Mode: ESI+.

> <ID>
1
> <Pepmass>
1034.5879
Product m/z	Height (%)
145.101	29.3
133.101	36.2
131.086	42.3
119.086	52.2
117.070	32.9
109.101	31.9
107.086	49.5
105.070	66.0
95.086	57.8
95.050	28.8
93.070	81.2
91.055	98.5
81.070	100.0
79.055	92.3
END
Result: By mass alone: 145.101 C11H13+, 133.101 C10H13+, 131.086 C10H11+, 119.086 C9H11+, 117.070 C9H9+, 109.101 C8H13+, 107.086 C8H11+, 105.070 C8H9+, 95.086 C7H11+, 95.050 C6H7O+, 93.070 C7H9+, 91.055 C7H7+, 81.070 C6H9+, 79.055 C6H7+. Possible markers: 91.055 (benzyl or tropylium). No confident formula. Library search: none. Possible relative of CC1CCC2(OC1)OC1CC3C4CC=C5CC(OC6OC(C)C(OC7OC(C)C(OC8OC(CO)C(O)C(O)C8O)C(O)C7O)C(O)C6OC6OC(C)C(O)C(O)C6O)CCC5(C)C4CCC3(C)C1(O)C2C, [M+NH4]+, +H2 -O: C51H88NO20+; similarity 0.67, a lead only. Collision energy 27.5.

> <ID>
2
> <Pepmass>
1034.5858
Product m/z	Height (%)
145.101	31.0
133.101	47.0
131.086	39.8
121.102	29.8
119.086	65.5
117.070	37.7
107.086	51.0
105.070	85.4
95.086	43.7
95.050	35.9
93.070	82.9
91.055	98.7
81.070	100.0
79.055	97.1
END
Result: By mass alone: 145.101 C11H13+, 133.101 C10H13+, 131.086 C10H11+, 121.102 C9H13+, 119.086 C9H11+, 117.070 C9H9+, 107.086 C8H11+, 105.070 C8H9+, 95.086 C7H11+, 95.050 C6H7O+, 93.070 C7H9+, 91.055 C7H7+, 81.070 C6H9+, 79.055 C6H7+. Possible markers: 91.055 (benzyl or tropylium). No confident formula. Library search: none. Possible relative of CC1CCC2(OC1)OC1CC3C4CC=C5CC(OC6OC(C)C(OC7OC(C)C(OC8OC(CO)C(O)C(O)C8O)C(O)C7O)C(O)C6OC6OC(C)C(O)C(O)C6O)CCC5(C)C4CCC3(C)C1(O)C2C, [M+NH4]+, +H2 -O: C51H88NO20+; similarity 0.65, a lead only. Collision energy 27.5.

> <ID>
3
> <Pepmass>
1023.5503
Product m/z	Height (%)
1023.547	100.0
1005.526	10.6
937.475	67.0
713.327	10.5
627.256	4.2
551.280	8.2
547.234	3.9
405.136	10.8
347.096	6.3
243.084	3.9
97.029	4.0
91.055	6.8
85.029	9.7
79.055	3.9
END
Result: By mass alone: 97.029 C5H5O2+, 91.055 C7H7+, 85.029 C4H5O2+, 79.055 C6H7+. No confident formula. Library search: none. Collision energy 27.5.

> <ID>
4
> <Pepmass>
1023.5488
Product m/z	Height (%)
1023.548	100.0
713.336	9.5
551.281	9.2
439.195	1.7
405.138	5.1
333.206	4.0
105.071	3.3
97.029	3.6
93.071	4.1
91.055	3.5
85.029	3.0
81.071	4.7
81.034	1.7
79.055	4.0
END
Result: C51H84NaO19+; most likely C51H84O19 as [M+Na]+. No structure assigned. Collision energy 27.5.
Peak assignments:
  79.055 C6H7+
  81.034 C5H5O+
  81.071 C6H9+
  85.029 C4H5O2+
  91.055 C7H7+
  93.071 C7H9+
  97.029 C5H5O2+
  105.071 C8H9+
  333.206 C20H29O4+
  713.336 C33H54NaO15+
  1023.548 precursor

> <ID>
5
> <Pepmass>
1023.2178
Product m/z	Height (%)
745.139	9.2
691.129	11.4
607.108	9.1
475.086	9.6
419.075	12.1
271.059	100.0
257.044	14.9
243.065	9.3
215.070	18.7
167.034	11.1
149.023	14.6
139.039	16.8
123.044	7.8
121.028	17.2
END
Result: By mass alone: 139.039 C7H7O3+, 123.044 C7H7O2+. No confident formula. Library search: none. Collision energy 27.5.

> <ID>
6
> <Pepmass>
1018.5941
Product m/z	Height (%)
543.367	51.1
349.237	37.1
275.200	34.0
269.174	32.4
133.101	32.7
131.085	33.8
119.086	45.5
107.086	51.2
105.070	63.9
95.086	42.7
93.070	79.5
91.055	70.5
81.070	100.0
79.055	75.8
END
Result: Tentative composition C51H88NO19+. Collision energy 27.5.
Peak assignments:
  79.055 C6H7+
  81.070 C6H9+
  91.055 C7H7+
  93.070 C7H9+
  95.086 C7H11+
  105.070 C8H9+
  107.086 C8H11+
  119.086 C9H11+
  131.085 C10H11+
  133.101 C10H13+
  269.174 C15H25O4+
  275.200 C18H27O2+
  349.237 C21H33O4+

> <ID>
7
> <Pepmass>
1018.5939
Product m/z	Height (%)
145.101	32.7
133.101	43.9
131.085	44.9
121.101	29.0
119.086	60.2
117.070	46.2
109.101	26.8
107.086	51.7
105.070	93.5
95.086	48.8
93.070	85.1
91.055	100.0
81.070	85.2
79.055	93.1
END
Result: Tentative composition C51H88NO19+. Collision energy 27.5.
Peak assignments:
  79.055 C6H7+
  81.070 C6H9+
  91.055 C7H7+
  93.070 C7H9+
  95.086 C7H11+
  105.070 C8H9+
  107.086 C8H11+
  109.101 C8H13+
  117.070 C9H9+
  119.086 C9H11+
  121.101 C9H13+
  131.085 C10H11+
  133.101 C10H13+
  145.101 C11H13+

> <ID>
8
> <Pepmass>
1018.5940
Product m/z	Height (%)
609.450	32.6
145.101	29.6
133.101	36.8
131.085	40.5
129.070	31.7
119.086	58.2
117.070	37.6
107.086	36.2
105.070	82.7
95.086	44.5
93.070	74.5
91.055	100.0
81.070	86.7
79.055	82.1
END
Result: By mass alone: 145.101 C11H13+, 133.101 C10H13+, 131.085 C10H11+, 129.070 C10H9+, 119.086 C9H11+, 117.070 C9H9+, 107.086 C8H11+, 105.070 C8H9+, 95.086 C7H11+, 93.070 C7H9+, 91.055 C7H7+, 81.070 C6H9+, 79.055 C6H7+. Possible markers: 91.055 (benzyl or tropylium). No confident formula. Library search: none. Collision energy 27.5.

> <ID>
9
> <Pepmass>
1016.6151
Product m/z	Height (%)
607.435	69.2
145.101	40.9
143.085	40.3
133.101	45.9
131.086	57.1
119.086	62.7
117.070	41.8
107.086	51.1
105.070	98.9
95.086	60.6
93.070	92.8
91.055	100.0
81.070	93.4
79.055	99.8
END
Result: By mass alone: 145.101 C11H13+, 143.085 C11H11+, 133.101 C10H13+, 131.086 C10H11+, 119.086 C9H11+, 117.070 C9H9+, 107.086 C8H11+, 105.070 C8H9+, 95.086 C7H11+, 93.070 C7H9+, 91.055 C7H7+, 81.070 C6H9+, 79.055 C6H7+. Possible markers: 91.055 (benzyl or tropylium). No confident formula. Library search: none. Collision energy 27.5.

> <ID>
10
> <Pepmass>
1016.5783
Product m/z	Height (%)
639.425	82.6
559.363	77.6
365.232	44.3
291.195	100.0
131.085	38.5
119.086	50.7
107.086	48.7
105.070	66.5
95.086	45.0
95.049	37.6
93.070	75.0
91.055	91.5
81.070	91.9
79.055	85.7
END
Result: Tentative composition C51H86NO19+. Collision energy 27.5.
Peak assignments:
  79.055 C6H7+
  81.070 C6H9+
  91.055 C7H7+
  93.070 C7H9+
  95.049 C6H7O+
  95.086 C7H11+
  105.070 C8H9+
  107.086 C8H11+
  119.086 C9H11+
  131.085 C10H11+
  291.195 C18H27O3+
  365.232 C21H33O5+
  559.363 C33H51O7+
  639.425 C39H59O7+

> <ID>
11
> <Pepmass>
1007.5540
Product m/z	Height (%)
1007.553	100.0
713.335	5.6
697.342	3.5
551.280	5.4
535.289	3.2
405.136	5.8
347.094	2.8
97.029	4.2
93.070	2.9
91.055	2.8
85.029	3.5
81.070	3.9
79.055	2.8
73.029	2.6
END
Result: Tentative composition C51H84NaO18+. Collision energy 27.5.
Peak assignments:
  73.029 C3H5O2+
  79.055 C6H7+
  81.070 C6H9+
  85.029 C4H5O2+
  91.055 C7H7+
  93.070 C7H9+
  97.029 C5H5O2+
  405.136 C15H26NaO11+
  713.335 C33H54NaO15+
  1007.553 precursor

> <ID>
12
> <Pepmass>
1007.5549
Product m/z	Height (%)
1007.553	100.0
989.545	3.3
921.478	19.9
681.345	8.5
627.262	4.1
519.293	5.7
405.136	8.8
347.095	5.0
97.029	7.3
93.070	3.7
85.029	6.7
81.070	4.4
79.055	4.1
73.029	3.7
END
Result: Neutral losses: H2O to 989.545. By mass alone: 97.029 C5H5O2+, 93.070 C7H9+, 85.029 C4H5O2+, 81.070 C6H9+, 79.055 C6H7+. No confident formula. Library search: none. Collision energy 27.5.

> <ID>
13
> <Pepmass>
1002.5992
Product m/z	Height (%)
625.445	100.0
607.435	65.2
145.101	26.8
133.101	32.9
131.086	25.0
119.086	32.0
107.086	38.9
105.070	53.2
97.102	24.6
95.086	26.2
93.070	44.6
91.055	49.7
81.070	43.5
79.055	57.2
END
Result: Tentative composition C51H88NO18+. Collision energy 27.5.
Peak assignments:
  79.055 C6H7+
  81.070 C6H9+
  91.055 C7H7+
  93.070 C7H9+
  95.086 C7H11+
  97.102 C7H13+
  105.070 C8H9+
  107.086 C8H11+
  119.086 C9H11+
  131.086 C10H11+
  133.101 C10H13+
  145.101 C11H13+
  625.445 C39H61O6+

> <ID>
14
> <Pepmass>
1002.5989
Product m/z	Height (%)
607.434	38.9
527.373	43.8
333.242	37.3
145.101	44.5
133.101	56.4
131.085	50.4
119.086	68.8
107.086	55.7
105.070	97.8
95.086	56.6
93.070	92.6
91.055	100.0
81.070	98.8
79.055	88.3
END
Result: Tentative composition C51H88NO18+. Collision energy 27.5.
Peak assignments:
  79.055 C6H7+
  81.070 C6H9+
  91.055 C7H7+
  93.070 C7H9+
  95.086 C7H11+
  105.070 C8H9+
  107.086 C8H11+
  119.086 C9H11+
  131.085 C10H11+
  133.101 C10H13+
  145.101 C11H13+
  333.242 C21H33O3+

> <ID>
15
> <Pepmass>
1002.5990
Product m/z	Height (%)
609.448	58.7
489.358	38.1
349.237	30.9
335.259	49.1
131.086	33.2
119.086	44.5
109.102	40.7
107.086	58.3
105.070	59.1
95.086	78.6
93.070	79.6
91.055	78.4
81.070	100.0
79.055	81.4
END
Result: By mass alone: 131.086 C10H11+, 119.086 C9H11+, 109.102 C8H13+, 107.086 C8H11+, 105.070 C8H9+, 95.086 C7H11+, 93.070 C7H9+, 91.055 C7H7+, 81.070 C6H9+, 79.055 C6H7+. Possible markers: 91.055 (benzyl or tropylium). No confident formula. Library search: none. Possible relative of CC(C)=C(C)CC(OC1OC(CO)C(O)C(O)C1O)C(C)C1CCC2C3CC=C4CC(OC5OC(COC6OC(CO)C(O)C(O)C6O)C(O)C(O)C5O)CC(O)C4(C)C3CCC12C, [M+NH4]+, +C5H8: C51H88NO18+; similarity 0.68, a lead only. Collision energy 27.5.

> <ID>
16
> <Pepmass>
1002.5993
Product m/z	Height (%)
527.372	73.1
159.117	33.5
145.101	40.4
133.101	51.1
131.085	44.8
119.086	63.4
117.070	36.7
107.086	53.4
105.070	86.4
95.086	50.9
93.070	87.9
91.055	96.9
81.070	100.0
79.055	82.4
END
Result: Tentative composition C51H88NO18+. Collision energy 27.5.
Peak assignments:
  79.055 C6H7+
  81.070 C6H9+
  91.055 C7H7+
  93.070 C7H9+
  95.086 C7H11+
  105.070 C8H9+
  107.086 C8H11+
  117.070 C9H9+
  119.086 C9H11+
  131.085 C10H11+
  133.101 C10H13+
  145.101 C11H13+
  159.117 C12H15+

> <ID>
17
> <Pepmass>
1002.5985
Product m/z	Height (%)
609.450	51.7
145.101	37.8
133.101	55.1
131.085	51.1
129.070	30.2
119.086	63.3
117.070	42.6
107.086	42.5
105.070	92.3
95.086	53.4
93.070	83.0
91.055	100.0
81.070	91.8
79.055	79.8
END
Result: Tentative composition C51H88NO18+. Collision energy 27.5.
Peak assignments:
  79.055 C6H7+
  81.070 C6H9+
  91.055 C7H7+
  93.070 C7H9+
  95.086 C7H11+
  105.070 C8H9+
  107.086 C8H11+
  117.070 C9H9+
  119.086 C9H11+
  129.070 C10H9+
  131.085 C10H11+
  133.101 C10H13+
  145.101 C11H13+
  609.450 C39H61O5+

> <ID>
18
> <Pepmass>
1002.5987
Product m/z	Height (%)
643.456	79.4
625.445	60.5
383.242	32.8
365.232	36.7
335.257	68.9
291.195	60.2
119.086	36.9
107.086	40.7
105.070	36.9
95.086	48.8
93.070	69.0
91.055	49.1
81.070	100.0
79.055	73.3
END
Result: C51H88NO18+; most likely C51H84O18 as [M+NH4]+. No structure assigned. Collision energy 27.5.
Peak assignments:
  79.055 C6H7+
  81.070 C6H9+
  91.055 C7H7+
  93.070 C7H9+
  95.086 C7H11+
  105.070 C8H9+
  107.086 C8H11+
  119.086 C9H11+
  291.195 C18H27O3+
  335.257 C21H35O3+
  365.232 C21H33O5+
  383.242 C21H35O6+
  625.445 C39H61O6+
  643.456 C39H63O7+

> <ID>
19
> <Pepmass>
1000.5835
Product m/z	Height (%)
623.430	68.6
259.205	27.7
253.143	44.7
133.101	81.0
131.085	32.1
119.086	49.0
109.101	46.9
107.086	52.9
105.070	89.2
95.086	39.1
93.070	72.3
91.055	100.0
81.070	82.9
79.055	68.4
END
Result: By mass alone: 133.101 C10H13+, 131.085 C10H11+, 119.086 C9H11+, 109.101 C8H13+, 107.086 C8H11+, 105.070 C8H9+, 95.086 C7H11+, 93.070 C7H9+, 91.055 C7H7+, 81.070 C6H9+, 79.055 C6H7+. Possible markers: 91.055 (benzyl or tropylium). No confident formula. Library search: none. Collision energy 27.5.

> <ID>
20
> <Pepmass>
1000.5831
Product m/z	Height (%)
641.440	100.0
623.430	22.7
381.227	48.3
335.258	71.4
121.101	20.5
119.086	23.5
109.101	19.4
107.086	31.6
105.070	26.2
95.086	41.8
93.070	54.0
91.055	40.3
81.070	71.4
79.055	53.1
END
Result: Tentative composition C51H86NO18+. Collision energy 27.5.
Peak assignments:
  79.055 C6H7+
  81.070 C6H9+
  91.055 C7H7+
  93.070 C7H9+
  95.086 C7H11+
  105.070 C8H9+
  107.086 C8H11+
  109.101 C8H13+
  119.086 C9H11+
  121.101 C9H13+
  335.258 C21H35O3+
  381.227 C21H33O6+
  623.430 C39H59O6+
  641.440 C39H61O7+

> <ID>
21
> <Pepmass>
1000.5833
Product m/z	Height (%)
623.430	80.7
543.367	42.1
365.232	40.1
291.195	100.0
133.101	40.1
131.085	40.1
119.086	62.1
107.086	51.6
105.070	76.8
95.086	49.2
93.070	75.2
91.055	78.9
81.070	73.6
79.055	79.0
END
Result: By mass alone: 133.101 C10H13+, 131.085 C10H11+, 119.086 C9H11+, 107.086 C8H11+, 105.070 C8H9+, 95.086 C7H11+, 93.070 C7H9+, 91.055 C7H7+, 81.070 C6H9+, 79.055 C6H7+. Possible markers: 91.055 (benzyl or tropylium). No confident formula. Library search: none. Collision energy 27.5.

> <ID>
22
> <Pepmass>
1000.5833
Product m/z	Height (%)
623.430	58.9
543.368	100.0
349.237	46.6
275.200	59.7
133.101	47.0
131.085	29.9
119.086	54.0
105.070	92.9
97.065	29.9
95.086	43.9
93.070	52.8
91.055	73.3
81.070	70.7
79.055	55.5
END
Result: Tentative composition C51H86NO18+. Collision energy 27.5.
Peak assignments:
  79.055 C6H7+
  81.070 C6H9+
  91.055 C7H7+
  93.070 C7H9+
  95.086 C7H11+
  97.065 C6H9O+
  105.070 C8H9+
  119.086 C9H11+
  131.085 C10H11+
  133.101 C10H13+
  275.200 C18H27O2+
  349.237 C21H33O4+
  623.430 C39H59O6+

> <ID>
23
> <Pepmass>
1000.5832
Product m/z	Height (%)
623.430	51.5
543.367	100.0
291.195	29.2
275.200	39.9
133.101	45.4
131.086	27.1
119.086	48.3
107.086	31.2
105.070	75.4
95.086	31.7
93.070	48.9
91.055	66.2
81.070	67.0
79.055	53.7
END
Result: Tentative composition C51H86NO18+. Collision energy 27.5.
Peak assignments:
  79.055 C6H7+
  81.070 C6H9+
  91.055 C7H7+
  93.070 C7H9+
  95.086 C7H11+
  105.070 C8H9+
  107.086 C8H11+
  119.086 C9H11+
  131.086 C10H11+
  133.101 C10H13+
  275.200 C18H27O2+
  291.195 C18H27O3+
  623.430 C39H59O6+

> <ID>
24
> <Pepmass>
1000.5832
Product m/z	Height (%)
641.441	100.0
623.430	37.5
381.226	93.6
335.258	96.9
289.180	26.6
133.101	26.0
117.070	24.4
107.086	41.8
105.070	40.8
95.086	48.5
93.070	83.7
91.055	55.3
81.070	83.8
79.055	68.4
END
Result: Tentative composition C51H86NO18+. Collision energy 27.5.
Peak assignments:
  79.055 C6H7+
  81.070 C6H9+
  91.055 C7H7+
  93.070 C7H9+
  95.086 C7H11+
  105.070 C8H9+
  107.086 C8H11+
  117.070 C9H9+
  133.101 C10H13+
  289.180 C18H25O3+
  335.258 C21H35O3+
  381.226 C21H33O6+
  623.430 C39H59O6+
  641.441 C39H61O7+

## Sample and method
Source given for the study: Alsophila spinulosa
Instrument: Q Exactive
Study: Reference metabolome of Alsophila spinulosa, several tissues, redundant spectra removed
